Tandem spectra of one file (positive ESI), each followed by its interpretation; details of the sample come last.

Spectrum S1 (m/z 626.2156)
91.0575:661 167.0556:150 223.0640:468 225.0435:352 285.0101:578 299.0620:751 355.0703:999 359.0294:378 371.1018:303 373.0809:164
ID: Likely siloxane background ion. RT = 11.1 min

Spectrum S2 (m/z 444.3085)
83.0856:205[C6H11+] 89.0597:67[C4H9O2+] 98.9842:88[H4O4P+] 101.0962:318[C6H13O+] 143.0103:131[C2H8O5P+] 199.0730:999[C6H16O5P+] 299.1619:810[C12H28O6P+ (C8H19NO lost)] 311.2957:149 315.1803:83 399.2505:419[C18H40O7P+ (C2H7N lost)]
ID: Ion C20H47NO7P+, likely [M+NH4]+ of C20H43O7P; structure open. RT = 10.5 min.
Possible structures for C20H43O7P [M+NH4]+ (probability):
  CCCCCCOCCOP(=O)(OCCOCCCC)OCCOCCCC (in silico) 0.10
  none of these 0.90

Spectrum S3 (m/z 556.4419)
85.1014:140[C6H13+] 89.0599:999[C4H9O2+] 111.1170:48[C8H15+] 117.0909:75[C6H13O2+] 133.0861:551[C6H13O3+] 177.1127:210[C8H17O4+] 257.2487:63 311.2932:78 371.2275:80[C16H35O9+ (C12H27N lost)] 539.4142:55[C28H59O9+ (NH3 lost)]
ID: [M+NH4]+ of C28H58O9; a weak lead is Octaethylene glycol monododecyl ether, CCCCCCCCCCCCOCCOCCOCCOCCOCCOCCOCCOCCO or something close to it. Likely class: Organooxygen compounds. RT = 10.9 min.
Possible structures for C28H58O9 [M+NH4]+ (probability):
  Octaethylene glycol monododecyl ether, CCCCCCCCCCCCOCCOCCOCCOCCOCCOCCOCCOCCO 0.57
  none of these 0.43

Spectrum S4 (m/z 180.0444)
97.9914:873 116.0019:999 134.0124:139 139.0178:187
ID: Reads as calcium adduct ion (CaC6H10N3O+). RT = 9.3 min

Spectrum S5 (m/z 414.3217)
85.1013:234[C6H13+] 89.0598:486 95.0855:103[C7H11+] 121.0649:733[C8H9O+] 133.0859:265 165.0913:405[C10H13O2+] 209.1172:156[C12H17O3+] 271.1541:999[C14H23O5+ (C9H21N lost)] 291.2335:91 396.4196:348
ID: Ion C23H44NO5+, likely [M+NH4]+ of C23H40O5; structure open. RT = 10.8 min.
Possible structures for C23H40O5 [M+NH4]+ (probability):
  CCCCCCC(C)(C)c1ccc(OCCOCCOCCOCCO)cc1 0.30
  none of these 0.70

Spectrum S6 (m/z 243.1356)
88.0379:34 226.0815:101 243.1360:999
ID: Ion formula C14H20NaO2+; adduct and structure open. Another ion of the same compound would help confirm this. RT = 10.2 min

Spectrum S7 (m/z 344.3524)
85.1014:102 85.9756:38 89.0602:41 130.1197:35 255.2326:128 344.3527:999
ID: Ion formula probably C21H46NO2+. RT = 10.3 min

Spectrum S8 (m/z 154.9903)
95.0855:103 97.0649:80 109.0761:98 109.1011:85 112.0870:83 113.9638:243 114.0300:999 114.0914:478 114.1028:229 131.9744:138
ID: No confident formula. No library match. RT = 10.9 min

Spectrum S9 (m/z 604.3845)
87.0442:348[C4H7O2+] 121.0649:182[C8H9O+] 163.0757:112[C10H11O2+] 177.1275:999[C12H17O+ (*Cc1cc(C)c(O)c(C(C)(C)C)c1)] 207.1017:587[C12H15O3+] 219.1382:68[C14H19O2+ (*C(=O)CCc1cc(C)c(O)c(C(C)(C)C)c1)] 263.1645:643[C16H23O3+ (*CCOC(=O)CCc1cc(C)c(O)c(C(C)(C)C)c1)]
ID: [M+NH4]+ of C34H50O8, probably Cc1cc(CCC(=O)OCCOCCOCCOC(=O)CCc2cc(C)c(O)c(C(C)(C)C)c2)cc(C(C)(C)C)c1O. Likely class: Benzene and substituted derivatives. RT = 11.0 min.
Possible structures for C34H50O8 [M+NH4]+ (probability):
  Cc1cc(CCC(=O)OCCOCCOCCOC(=O)CCc2cc(C)c(O)c(C(C)(C)C)c2)cc(C(C)(C)C)c1O 0.85
  none of these 0.15

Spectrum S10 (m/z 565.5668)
281.2954:290[C18H37N2+] 282.2795:999[C18H36NO+] 299.3060:213[C18H39N2O+] 309.3268:279[C20H41N2+] 310.3108:929[C20H40NO+] 327.3373:189[C20H43N2O+] 565.5643:111[precursor]
ID: [M+H]+ of C36H72N2O2; probably N-[2-(hexadecanoylamino)ethyl]octadecanamide, CCCCCCCCCCCCCCCCCC(=O)NCCNC(=O)CCCCCCCCCCCCCCC or a near isomer. Likely class: Fatty Acyls. RT = 11.1 min.
Possible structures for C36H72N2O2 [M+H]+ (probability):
  N-[2-(hexadecanoylamino)ethyl]octadecanamide, CCCCCCCCCCCCCCCCCC(=O)NCCNC(=O)CCCCCCCCCCCCCCC 0.73
  none of these 0.27

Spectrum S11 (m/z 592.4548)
95.0853:8[C7H11+] 97.1007:6[C7H13+] 109.1015:5[C8H13+] 124.0063:6 320.2199:38[C17H31NNaO3+] 334.2360:114[C18H33NNaO3+] 348.2513:127[C19H35NNaO3+] 352.2504:16 592.4553:999[precursor]
ID: Ion C33H63NNaO6+, likely [M+Na]+ of C33H63NO6; structure open. Likely class: Carboxylic acids and derivatives. Another ion of the same compound would help confirm this. RT = 11.2 min

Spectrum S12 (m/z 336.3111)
85.1013:155[C6H13+] 89.0598:999 97.1012:41[C7H13+] 107.0703:75[C4H11O3+] 133.0860:280 151.0967:658[C6H15O4+ (C12H27N lost)] 319.2842:172[C18H39O4+ (NH3 lost)]
ID: [M+NH4]+ of C18H38O4; probably Triethylene Glycol Monododecyl Ether, CCCCCCCCCCCCOCCOCCOCCO or a near isomer. Likely class: Organooxygen compounds. RT = 11.0 min.
Possible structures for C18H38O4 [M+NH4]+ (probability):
  Triethylene Glycol Monododecyl Ether, CCCCCCCCCCCCOCCOCCOCCO 0.72
  2-[2-[2-(10-methylundecoxy)ethoxy]ethoxy]ethanol, CC(C)CCCCCCCCCOCCOCCOCCO 0.06
  2-[2-[2-(3-methylundecoxy)ethoxy]ethoxy]ethanol, CCCCCCCCC(C)CCOCCOCCOCCO 0.05
  2-[2-[2-(9-methylundecoxy)ethoxy]ethoxy]ethanol, CCC(C)CCCCCCCCOCCOCCOCCO 0.04
  2-[2-[2-(5-methylundecoxy)ethoxy]ethoxy]ethanol, CCCCCCC(C)CCCCOCCOCCOCCO 0.03
  none of these 0.10

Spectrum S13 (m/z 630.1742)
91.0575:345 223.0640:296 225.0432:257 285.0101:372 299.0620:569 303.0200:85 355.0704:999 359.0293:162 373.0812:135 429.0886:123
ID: Likely siloxane background ion. RT = 11.0 min

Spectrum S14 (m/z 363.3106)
85.0763:46 85.1013:164[C6H13+] 89.0599:999 107.0703:62[C4H11O3+] 133.0861:320 151.0969:52[C6H15O4+] 177.1123:56 195.1234:224[C8H19O5+ (C12H24 lost)] 251.0471:286 279.0942:63
ID: [M+H]+ of C20H42O5; a weak lead is 3,6,9,12-Tetraoxatetracosan-1-ol, CCCCCCCCCCCCOCCOCCOCCOCCO or something close to it. Likely class: Organooxygen compounds. RT = 10.9 min.
Possible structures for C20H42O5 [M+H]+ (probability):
  3,6,9,12-Tetraoxatetracosan-1-ol, CCCCCCCCCCCCOCCOCCOCCOCCO 0.67
  2-[2-[2-[2-(3-methylundecoxy)ethoxy]ethoxy]ethoxy]ethanol, CCCCCCCCC(C)CCOCCOCCOCCOCCO 0.04
  none of these 0.29

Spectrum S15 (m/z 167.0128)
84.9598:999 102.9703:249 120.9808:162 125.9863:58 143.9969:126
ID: Likely inorganic or metal-containing ion. RT = 8.6 min

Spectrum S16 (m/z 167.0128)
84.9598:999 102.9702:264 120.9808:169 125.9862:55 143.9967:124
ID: Likely inorganic or metal-containing ion. RT = 8.2 min

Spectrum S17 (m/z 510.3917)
86.0965:115[C5H12N+] 104.1070:999[C5H14NO+] 124.9998:70[C2H6O4P+] 184.0735:124[C5H15NO4P+] 510.3915:176[precursor]
ID: Likely the lipid LPC O-18:0 (C26H56NO6P, [M+H]+). RT = 10.1 min

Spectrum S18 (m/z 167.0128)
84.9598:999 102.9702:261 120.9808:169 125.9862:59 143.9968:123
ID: Likely inorganic or metal-containing ion. RT = 9.0 min

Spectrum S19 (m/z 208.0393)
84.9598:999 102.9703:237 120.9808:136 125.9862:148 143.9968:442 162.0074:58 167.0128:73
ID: Reads as calcium adduct ion (CaC7H10N3O2+). RT = 8.8 min

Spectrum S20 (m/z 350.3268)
85.1013:173[C6H13+] 89.0598:999 107.0704:58[C4H11O3+] 133.0861:290 151.0966:853[C6H15O4+ (C13H29N lost)] 333.3014:171[C19H41O4+ (NH3 lost)]
ID: [M+NH4]+ of C19H40O4; a weak lead is 2-[2-(2-tridecoxyethoxy)ethoxy]ethanol, CCCCCCCCCCCCCOCCOCCOCCO or something close to it. Likely class: Organooxygen compounds. RT = 11.2 min.
Possible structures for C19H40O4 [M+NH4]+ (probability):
  2-[2-(2-tridecoxyethoxy)ethoxy]ethanol, CCCCCCCCCCCCCOCCOCCOCCO 0.55
  2-[2-[2-(11-methyldodecoxy)ethoxy]ethoxy]ethanol, CC(C)CCCCCCCCCCOCCOCCOCCO 0.07
  none of these 0.38

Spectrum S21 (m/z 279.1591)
149.0235:999[C8H5O3+ (C8H18O lost)] 201.0462:50 219.0572:856
ID: Ion C16H23O4+, likely [M+H]+ of C16H22O4; structure open. Likely class: Benzene and substituted derivatives. A better scan would help confirm this. RT = 10.6 min.
Possible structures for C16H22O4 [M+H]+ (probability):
  Diisobutyl phthalate, CC(C)COC(=O)c1ccccc1C(=O)OCC(C)C 0.29
  Octyl hydrogen phthalate, CCCCCCCCOC(=O)c1ccccc1C(=O)O 0.10
  Dibutyl phthalate, CCCCOC(=O)c1ccccc1C(=O)OCCCC 0.05
  2-Methyl butyl propyl phthalate, CCCOC(=O)c1ccccc1C(=O)OCC(C)CC 0.05
  none of these 0.51

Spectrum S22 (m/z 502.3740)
85.1013:327[C6H13+] 89.0598:999 121.0648:553[C8H9O+] 133.0861:744 165.0913:512[C10H13O2+] 177.1125:273 247.2063:290[C17H27O+] 291.2328:425 359.2063:522[C18H31O7+ (C9H21N lost)] 485.3474:290[C27H49O7+ (NH3 lost)]
ID: [M+NH4]+ of C27H48O7; a weak lead is CCCCCCCCCc1ccc(OCCOCCOCCOCCOCCOCCO)cc1 or something close to it. RT = 10.7 min.
Possible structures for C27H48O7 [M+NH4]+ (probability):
  CCCCCCC(C)(C)c1ccc(OCCOCCOCCOCCOCCOCCO)cc1 0.21
  CCCCCCCCCc1ccc(OCCOCCOCCOCCOCCOCCO)cc1 0.14
  none of these 0.65

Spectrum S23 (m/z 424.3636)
85.1014:180[C6H13+] 89.0599:999 133.0860:506 151.0962:43[C6H15O4+] 177.1124:105 239.1493:164[C10H23O6+ (C12H27N lost)] 407.3373:208[C22H47O6+ (NH3 lost)]
ID: [M+NH4]+ of C22H46O6; probably Laureth-5, CCCCCCCCCCCCOCCOCCOCCOCCOCCO or a near isomer. Likely class: Organooxygen compounds. RT = 10.9 min.
Possible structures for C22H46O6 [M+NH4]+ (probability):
  Laureth-5, CCCCCCCCCCCCOCCOCCOCCOCCOCCO 0.82
  none of these 0.18

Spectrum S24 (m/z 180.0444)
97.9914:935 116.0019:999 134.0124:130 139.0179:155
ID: Reads as calcium adduct ion (CaC6H10N3O+). RT = 8.6 min

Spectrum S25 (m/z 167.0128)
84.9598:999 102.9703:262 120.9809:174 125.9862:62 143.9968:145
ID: Likely inorganic or metal-containing ion. RT = 9.8 min

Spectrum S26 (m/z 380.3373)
85.1013:151[C6H13+] 89.0598:999 107.0703:94[C4H11O3+] 133.0860:410 151.0967:51[C6H15O4+] 177.1125:95 195.1228:332[C8H19O5+ (C12H27N lost)] 257.2474:42 363.3111:342[C20H43O5+ (NH3 lost)]
ID: [M+NH4]+ of C20H42O5; probably 3,6,9,12-Tetraoxatetracosan-1-ol, CCCCCCCCCCCCOCCOCCOCCOCCO or a near isomer. Likely class: Organooxygen compounds. RT = 10.9 min.
Possible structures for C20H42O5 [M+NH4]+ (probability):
  3,6,9,12-Tetraoxatetracosan-1-ol, CCCCCCCCCCCCOCCOCCOCCOCCO 0.83
  2-[2-[2-[2-(3-methylundecoxy)ethoxy]ethoxy]ethoxy]ethanol, CCCCCCCCC(C)CCOCCOCCOCCOCCO 0.06
  none of these 0.11

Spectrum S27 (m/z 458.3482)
83.0857:192[C6H11+] 85.1013:205[C6H13+] 89.0598:366 97.1012:204[C7H13+] 117.0548:999[C5H9O3+] 118.0581:204 121.0649:324[C8H9O+] 133.0862:243 165.0911:260[C10H13O2+] 315.1806:361[C16H27O6+ (C9H21N lost)]
ID: Ion C25H48NO6+, likely [M+NH4]+ of C25H44O6; structure open. RT = 10.7 min.
Possible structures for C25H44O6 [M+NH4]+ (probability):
  CCCCCCCCCc1ccc(OCCOCCOCCOCCOCCO)cc1 0.11
  CCCCCCC(C)(C)c1ccc(OCCOCCOCCOCCOCCO)cc1 0.10
  none of these 0.79

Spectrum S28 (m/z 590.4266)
85.1013:210[C6H13+] 87.0442:147[C4H7O2+] 89.0598:999 121.0650:195[C8H9O+] 133.0861:636 165.0914:214[C10H13O2+] 177.1129:248 247.2057:243[C17H27O+] 291.2325:416[C19H31O2+] 573.3995:135[C31H57O9+ (NH3 lost)]
ID: [M+NH4]+ of C31H56O9; a weak lead is CCCCCCCCCc1ccc(OCCOCCOCCOCCOCCOCCOCCOCCO)cc1 or something close to it. Likely class: Phenol ethers. RT = 10.7 min.
Possible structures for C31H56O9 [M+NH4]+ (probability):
  CCCCCCCCCc1ccc(OCCOCCOCCOCCOCCOCCOCCOCCO)cc1 0.30
  CCCCCCC(C)(C)c1ccc(OCCOCCOCCOCCOCCOCCOCCOCCO)cc1 0.20
  none of these 0.50

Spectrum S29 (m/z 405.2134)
79.0544:500[C6H7+] 81.0701:401[C6H9+] 91.0543:719[C7H7+] 93.0700:420[C7H9+] 95.0855:242[C7H11+] 105.0699:296[C8H9+] 117.0703:159[C9H9+] 119.0857:190[C9H11+] 131.0857:199[C10H11+] 405.2143:999[precursor]
ID: Ion formula probably C20H29N4O5+. This spectrum alone may not be enough to confirm it. RT = 10.3 min

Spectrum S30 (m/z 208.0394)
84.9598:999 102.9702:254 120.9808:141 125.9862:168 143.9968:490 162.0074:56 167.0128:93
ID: Reads as calcium adduct ion (CaC7H10N3O2+). RT = 9.4 min

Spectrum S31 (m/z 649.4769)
175.1115:16[C12H15O+] 387.1725:19 407.2531:62[C20H36N2NaO5+] 421.2679:149[C21H38N2NaO5+] 435.2841:123[C22H40N2NaO5+] 537.2748:21 562.4414:25 593.3432:24 631.4661:29[C35H64N2NaO6+ (H2O lost)] 649.4771:999[precursor]
ID: Ion C35H66N2NaO7+, likely [M+Na]+ of C35H66N2O7; structure open. Likely class: Carboxylic acids and derivatives. RT = 11.0 min.
Possible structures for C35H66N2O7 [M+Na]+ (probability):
  NAGlySer 14:0/16:0, CCCCCCCCCCCCCC(=O)OC(CCCCCCCC)CCCCCCC(=O)NCC(=O)NC(CO)C(=O)O 0.10
  CC(C)CCCCCCCCCCCC(CC(=O)NCC(=O)NC(CO)C(=O)O)OC(=O)CCCCCCCCCC(C)C (in silico) 0.09
  CCCCCCCCCCCCC(=O)OC(CCCCCCCC)CCCCCCCC(=O)NCC(=O)NC(CO)C(=O)O 0.06
  CC(C)CCCCCCCCCCC(=O)OC(CCCCCCCCCCC(C)C)CC(=O)NCC(=O)NC(CO)C(=O)O (in silico) 0.04
  none of these 0.71

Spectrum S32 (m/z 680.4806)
184.0736:70[C5H15NO4P+] 327.0778:130[C18H16O4P+] 383.1413:311[C22H24O4P+] 439.2035:525[C26H32O4P+] 495.2664:999[C30H40O4P+ (C12H27N lost)] 551.3287:484[C34H48O4P+ (C8H19N lost)] 607.3918:489[C38H56O4P+ (C4H11N lost)] 663.4550:318[C42H64O4P+ (NH3 lost)]
ID: Tentatively Tris(2,4-di-tert-butylphenyl)phosphate, CC(C)(C)c1ccc(OP(=O)(Oc2ccc(C(C)(C)C)cc2C(C)(C)C)Oc2ccc(C(C)(C)C)cc2C(C)(C)C)c(C(C)(C)C)c1 (C42H63O4P, [M+NH4]+). Likely class: Organic phosphoric acids and derivatives. RT = 10.8 min.
Possible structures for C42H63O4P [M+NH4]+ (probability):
  Tris(2,4-di-tert-butylphenyl)phosphate, CC(C)(C)c1ccc(OP(=O)(Oc2ccc(C(C)(C)C)cc2C(C)(C)C)Oc2ccc(C(C)(C)C)cc2C(C)(C)C)c(C(C)(C)C)c1 0.67
  none of these 0.33

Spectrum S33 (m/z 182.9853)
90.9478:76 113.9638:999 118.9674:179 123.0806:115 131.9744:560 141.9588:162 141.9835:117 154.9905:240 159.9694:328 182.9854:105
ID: Likely inorganic or metal-containing ion. A better scan would help confirm this. RT = 11.0 min

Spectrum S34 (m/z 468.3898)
85.1014:186[C6H13+] 89.0598:999 117.0910:58[C6H13O2+] 133.0860:474 177.1121:139 257.2482:78[C16H33O2+] 283.1752:108[C12H27O7+ (C12H27N lost)] 451.3641:174[C24H51O7+ (NH3 lost)]
ID: Ion C24H54NO7+, likely [M+NH4]+ of C24H50O7; structure open. Likely class: Organooxygen compounds. RT = 10.9 min.
Possible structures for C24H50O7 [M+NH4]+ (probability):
  Hexaethylene glycol monododecyl ether, CCCCCCCCCCCCOCCOCCOCCOCCOCCOCCO 0.38
  CCCCCCCCCCC(C)OCCOCCOCCOCCOCCOCCO (in silico) 0.05
  none of these 0.57

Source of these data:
Instrument: Q Exactive
This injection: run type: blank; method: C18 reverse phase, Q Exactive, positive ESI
Title: Lab ETNP 2017 and 2018
